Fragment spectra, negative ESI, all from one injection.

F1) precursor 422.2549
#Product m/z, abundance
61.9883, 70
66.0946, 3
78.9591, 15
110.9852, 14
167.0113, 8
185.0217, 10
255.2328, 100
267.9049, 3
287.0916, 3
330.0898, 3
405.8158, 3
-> Ion formula probably C23H36NO6-. Energy setting: 27.5.
Peak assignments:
  255.2328 C16H31O2- (C7H5NO4 lost)

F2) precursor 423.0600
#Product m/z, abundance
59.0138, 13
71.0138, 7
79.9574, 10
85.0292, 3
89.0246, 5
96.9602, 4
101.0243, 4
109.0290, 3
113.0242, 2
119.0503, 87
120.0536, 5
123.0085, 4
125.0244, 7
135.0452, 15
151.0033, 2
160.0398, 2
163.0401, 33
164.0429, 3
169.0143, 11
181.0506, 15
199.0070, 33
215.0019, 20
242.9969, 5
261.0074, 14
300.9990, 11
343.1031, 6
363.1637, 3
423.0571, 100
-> Mass differences fit C6H10O5 to 261.0074. Ranked ion formulas (unconfirmed): C15H19O12S- (97% of fragment height). The first would be C15H20O12S as [M-H]-. Assuming C15H19O12S-: main product ions: 343.1031 C15H19O9-, 261.0074 C9H9O7S-, 242.9969 C9H7O6S-, 215.0019 C8H7O5S-, 199.0070 C8H7O4S-, 181.0506 C9H9O4-, 169.0143 C7H5O5-, 163.0401 C9H7O3-, 135.0452 C8H7O2-, 125.0244 C6H5O3-, 119.0503 C8H7O-, 101.0243 C4H5O3-, 96.9602 HO4S-, 89.0246 C3H5O3-, 71.0138 C3H3O2-, 59.0138 C2H3O2-. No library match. Energy setting: 27.5.

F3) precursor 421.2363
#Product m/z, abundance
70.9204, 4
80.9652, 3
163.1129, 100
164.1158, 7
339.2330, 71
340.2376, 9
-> Low-mass fragments fit 163.1129 C11H15O-. Formula: undetermined. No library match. Energy setting: 27.5.

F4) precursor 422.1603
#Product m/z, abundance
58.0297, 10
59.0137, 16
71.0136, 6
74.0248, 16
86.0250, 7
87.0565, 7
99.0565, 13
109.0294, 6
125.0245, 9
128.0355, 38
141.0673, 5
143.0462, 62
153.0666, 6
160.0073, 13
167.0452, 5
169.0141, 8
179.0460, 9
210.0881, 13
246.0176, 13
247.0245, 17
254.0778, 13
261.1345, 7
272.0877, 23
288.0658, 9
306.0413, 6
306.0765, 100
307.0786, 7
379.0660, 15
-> Ion C16H28N3O8S-, likely [M-H]- of C16H29N3O8S; structure open. Energy setting: 27.5.
Peak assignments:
  58.0297 C2H4NO-
  59.0137 C2H3O2-
  71.0136 C3H3O2-
  74.0248 C2H4NO2-
  86.0250 C3H4NO2-
  87.0565 C3H7N2O-
  99.0565 C4H7N2O-
  109.0294 C6H5O2-
  125.0245 C6H5O3-
  128.0355 C5H6NO3-
  141.0673 C6H9N2O2-
  143.0462 C5H7N2O3-
  153.0666 C7H9N2O2-
  160.0073 C5H6NO3S-
  169.0141 C7H5O5-
  179.0460 C8H7N2O3-
  210.0881 C9H12N3O3-
  247.0245 C4H11N2O8S- (C12H17N lost)
  254.0778 C10H12N3O5- (C6H16O3S lost)
  261.1345 C12H21O6- (C4H7N3O2S lost)
  272.0877 C14H14N3OS- (C2H14O7 lost)
  288.0658 C10H14N3O5S- (C6H14O3 lost)
  306.0413 C9H12N3O7S- (C7H16O lost)
  306.0765 C10H16N3O6S- (C6H12O2 lost)

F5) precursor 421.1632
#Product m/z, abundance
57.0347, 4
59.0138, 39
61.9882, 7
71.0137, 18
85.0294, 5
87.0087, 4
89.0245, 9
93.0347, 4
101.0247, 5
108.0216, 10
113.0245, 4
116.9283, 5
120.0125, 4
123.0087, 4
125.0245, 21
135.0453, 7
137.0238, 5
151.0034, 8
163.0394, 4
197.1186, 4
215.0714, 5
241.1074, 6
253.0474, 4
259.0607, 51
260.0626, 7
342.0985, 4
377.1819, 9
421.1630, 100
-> Low-mass fragments fit 125.0245 C6H5O3-, 113.0245 C5H5O3-, 101.0247 C4H5O3-, 93.0347 C6H5O-, 89.0245 C3H5O3-, 87.0087 C3H3O3-, 85.0294 C4H5O2-, 71.0137 C3H3O2-, 59.0138 C2H3O2-, 57.0347 C3H5O-. Possible markers: 89.0245 (lactate). Formula: undetermined. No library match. Energy setting: 27.5.

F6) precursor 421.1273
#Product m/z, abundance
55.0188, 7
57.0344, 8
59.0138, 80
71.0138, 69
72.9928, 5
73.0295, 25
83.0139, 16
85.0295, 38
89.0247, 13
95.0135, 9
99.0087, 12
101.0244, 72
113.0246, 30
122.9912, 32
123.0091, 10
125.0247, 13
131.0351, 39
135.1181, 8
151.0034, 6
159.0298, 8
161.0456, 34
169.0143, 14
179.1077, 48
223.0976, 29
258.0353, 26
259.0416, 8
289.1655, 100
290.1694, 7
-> Ranked ion formulas (unconfirmed): C17H26O10P- (90% of fragment height). The first would be C17H27O10P as [M-H]-. Assuming C17H26O10P-: fragment formulas: 289.1655 C14H25O6-, 223.0976 C12H15O4-, 179.1077 C11H15O2-, 169.0143 C7H5O5-, 161.0456 C6H9O5-, 159.0298 C6H7O5-, 135.1181 C10H15-, 131.0351 C5H7O4-, 125.0247 C6H5O3-, 113.0246 C5H5O3-, 101.0244 C4H5O3-, 99.0087 C4H3O3-, 95.0135 C5H3O2-, 89.0247 C3H5O3-, 85.0295 C4H5O2-, 83.0139 C4H3O2-, 73.0295 C3H5O2-, 72.9928 C2HO3-, 71.0138 C3H3O2-, 59.0138 C2H3O2-, 57.0344 C3H5O-, 55.0188 C3H3O-. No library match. Energy setting: 27.5.

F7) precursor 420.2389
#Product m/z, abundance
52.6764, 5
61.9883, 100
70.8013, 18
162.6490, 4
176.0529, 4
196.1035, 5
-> Ion formula probably C23H34NO6-. Energy setting: 27.5.

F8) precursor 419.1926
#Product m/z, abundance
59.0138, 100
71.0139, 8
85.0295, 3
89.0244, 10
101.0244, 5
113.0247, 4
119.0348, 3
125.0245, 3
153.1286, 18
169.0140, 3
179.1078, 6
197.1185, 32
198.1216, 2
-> Tentatively the lipid FA 11:2;O ester of glucose (C17H28O8, [M+CH3COO]-). Energy setting: 27.5.
Peak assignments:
  59.0138 C2H3O2-
  71.0139 C3H3O2-
  89.0244 C3H5O3-
  101.0244 C4H5O3-
  113.0247 C5H5O3-
  153.1286 C10H17O-
  179.1078 C11H15O2-
  197.1185 C11H17O3-

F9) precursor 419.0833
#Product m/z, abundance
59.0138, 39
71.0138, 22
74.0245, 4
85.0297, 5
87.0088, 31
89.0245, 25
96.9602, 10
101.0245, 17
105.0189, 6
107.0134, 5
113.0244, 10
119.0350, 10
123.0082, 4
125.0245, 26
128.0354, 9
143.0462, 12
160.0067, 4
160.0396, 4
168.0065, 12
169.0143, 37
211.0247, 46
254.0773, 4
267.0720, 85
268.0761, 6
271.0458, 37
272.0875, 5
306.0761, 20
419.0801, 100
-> Low-mass fragments fit 143.0462 C5H7N2O3-, 128.0354 C5H6NO3-, 125.0245 C6H5O3-, 119.0350 C4H7O4-, 113.0244 C5H5O3-, 101.0245 C4H5O3-, 89.0245 C3H5O3-, 87.0088 C3H3O3-, 85.0297 C4H5O2-, 71.0138 C3H3O2-, 59.0138 C2H3O2-. Possible markers: 89.0245 (lactate). Formula: undetermined. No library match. Energy setting: 27.5.

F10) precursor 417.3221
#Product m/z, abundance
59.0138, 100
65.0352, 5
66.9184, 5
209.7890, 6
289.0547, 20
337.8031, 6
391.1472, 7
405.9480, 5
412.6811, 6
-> Ion formula probably C23H45O6-. Energy setting: 27.5.
Peak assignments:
  59.0138 C2H3O2-

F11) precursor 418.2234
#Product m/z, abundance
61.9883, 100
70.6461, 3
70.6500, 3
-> Ion formula probably C23H32NO6-. Energy setting: 27.5.

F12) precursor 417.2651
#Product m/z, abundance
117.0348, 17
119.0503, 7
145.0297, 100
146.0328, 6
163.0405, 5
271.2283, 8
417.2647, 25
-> [M-H]- of C25H38O5; probably O=C(O)CCCCCCCCCCCCCCCOC(=O)C=Cc1ccc(O)cc1 or a near isomer. Energy setting: 27.5.
Peak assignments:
  117.0348 C8H5O-
  119.0503 C8H7O-
  145.0297 C9H5O2-
  163.0405 C9H7O3-
  271.2283 C16H31O3- (C9H6O2 lost)
  417.2647 C25H37O5- precursor
Candidates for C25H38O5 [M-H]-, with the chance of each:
  0.75 O=C(O)CCCCCCCCCCCCCCCOC(=O)C=Cc1ccc(O)cc1
  0.25 other

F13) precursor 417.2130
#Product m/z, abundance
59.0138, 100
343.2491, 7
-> Ion formula probably C20H33O9-. Energy setting: 27.5.
Peak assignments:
  59.0138 C2H3O2-

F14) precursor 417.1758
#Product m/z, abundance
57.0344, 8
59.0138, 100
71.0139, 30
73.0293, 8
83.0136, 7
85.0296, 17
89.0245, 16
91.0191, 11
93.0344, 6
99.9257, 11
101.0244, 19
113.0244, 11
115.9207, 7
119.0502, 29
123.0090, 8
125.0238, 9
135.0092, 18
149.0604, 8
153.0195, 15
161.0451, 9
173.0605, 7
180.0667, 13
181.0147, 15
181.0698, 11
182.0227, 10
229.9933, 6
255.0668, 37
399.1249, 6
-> Ion formula probably C19H29O10-. Energy setting: 27.5.
Peak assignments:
  57.0344 C3H5O-
  59.0138 C2H3O2-
  71.0139 C3H3O2-
  73.0293 C3H5O2-
  83.0136 C4H3O2-
  85.0296 C4H5O2-
  89.0245 C3H5O3-
  93.0344 C6H5O-
  101.0244 C4H5O3-
  113.0244 C5H5O3-
  119.0502 C8H7O-
  125.0238 C6H5O3-
  149.0604 C9H9O2-
  153.0195 C7H5O4-
  161.0451 C6H9O5-
  173.0605 C11H9O2-
  181.0147 C8H5O5-

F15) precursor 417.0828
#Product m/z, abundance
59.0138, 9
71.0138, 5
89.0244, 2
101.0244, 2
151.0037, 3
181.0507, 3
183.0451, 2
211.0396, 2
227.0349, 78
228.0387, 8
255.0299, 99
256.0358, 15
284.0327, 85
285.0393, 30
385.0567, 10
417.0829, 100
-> [M-H]- of C20H18O10; probably Juglanin, O=c1c(OC2OC(CO)C(O)C2O)c(-c2ccc(O)cc2)oc2cc(O)cc(O)c12 or a near isomer. Energy setting: 27.5.
Peak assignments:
  59.0138 C2H3O2-
  71.0138 C3H3O2-
  227.0349 C13H7O4- (C7H10O6 lost)
  284.0327 C15H8O6-•
  385.0567 C19H13O9- (CH4O lost)
  417.0829 C20H17O10- precursor
Candidates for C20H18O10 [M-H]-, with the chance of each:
  0.20 Juglanin, O=c1c(OC2OC(CO)C(O)C2O)c(-c2ccc(O)cc2)oc2cc(O)cc(O)c12
  0.14 Kaempferol-3-O-arabinoside, O=c1c(OC2OCC(O)C(O)C2O)c(-c2ccc(O)cc2)oc2cc(O)cc(O)c12
  0.66 other

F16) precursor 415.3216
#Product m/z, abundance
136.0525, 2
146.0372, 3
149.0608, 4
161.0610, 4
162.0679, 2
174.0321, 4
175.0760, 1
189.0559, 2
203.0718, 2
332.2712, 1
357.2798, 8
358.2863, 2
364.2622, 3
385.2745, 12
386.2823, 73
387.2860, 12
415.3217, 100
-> Ion C27H43O3-, likely [M-H]- of C27H44O3; structure open. Energy setting: 27.5.
Peak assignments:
  149.0608 C9H9O2-
  161.0610 C10H9O2-
  357.2798 C24H37O2- (C3H6O lost)
  385.2745 C25H37O3- (C2H6 lost)
  386.2823 C25H38O3-•
  415.3217 C27H43O3- precursor

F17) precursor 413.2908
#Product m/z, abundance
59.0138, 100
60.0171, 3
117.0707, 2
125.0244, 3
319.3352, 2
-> Ion C23H41O6-, likely [M-H]- of C23H42O6; structure open. Energy setting: 27.5.
Peak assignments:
  59.0138 C2H3O2-

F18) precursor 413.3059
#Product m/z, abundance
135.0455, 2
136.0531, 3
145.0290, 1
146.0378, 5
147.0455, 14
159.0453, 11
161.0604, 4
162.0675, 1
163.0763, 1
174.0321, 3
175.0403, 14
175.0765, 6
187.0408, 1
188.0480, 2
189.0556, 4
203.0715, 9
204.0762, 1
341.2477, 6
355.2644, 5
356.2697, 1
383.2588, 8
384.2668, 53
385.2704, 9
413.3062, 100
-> Ion formula probably C27H41O3-. Energy setting: 27.5.
Peak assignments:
  147.0455 C9H7O2-
  159.0453 C10H7O2-
  161.0604 C10H9O2-
  175.0403 C10H7O3-
  175.0765 C11H11O2-
  189.0556 C11H9O3-
  203.0715 C12H11O3-
  355.2644 C24H35O2- (C3H6O lost)
  383.2588 C25H35O3- (C2H6 lost)
  384.2668 C25H36O3-•
  413.3062 C27H41O3- precursor

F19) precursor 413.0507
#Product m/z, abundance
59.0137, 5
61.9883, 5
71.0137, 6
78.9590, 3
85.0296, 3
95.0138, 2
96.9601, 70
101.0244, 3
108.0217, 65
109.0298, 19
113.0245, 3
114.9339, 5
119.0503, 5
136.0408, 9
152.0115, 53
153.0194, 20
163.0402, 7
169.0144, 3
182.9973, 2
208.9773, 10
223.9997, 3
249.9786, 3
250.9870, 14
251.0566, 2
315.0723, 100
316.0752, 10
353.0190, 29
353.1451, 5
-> Low-mass fragments fit 109.0298 C6H5O2-, 71.0137 C3H3O2-, 59.0137 C2H3O2-. Formula: undetermined. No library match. Energy setting: 27.5.

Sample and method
Source given for the study: Toxicodendron succedaneum
MS platform: Q Exactive
Title: Reference metabolome of Toxicodendron succedaneum, several tissues, redundant spectra removed
